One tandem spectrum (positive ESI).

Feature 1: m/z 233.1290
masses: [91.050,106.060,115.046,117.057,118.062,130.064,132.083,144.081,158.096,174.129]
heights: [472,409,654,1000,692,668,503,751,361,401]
ion: ["C2H7N2O2+",null,null,null,null,"C9H8N+","C9H10N+","C10H10N+ (C3H7NO2 lost)","C11H12N+ (C2H5NO2 lost)","C12H16N+ (CHNO2 lost)"]
Assignment: Best ion formula, uncertain: C13H17N2O2+. tR 13.2 min.

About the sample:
Species: Streptomyces
Instrument: GCT
Setting: marine sponge-associated
Material: bacterial culture isolated from marine sponge
Title: Streptomyces from around Sabang island
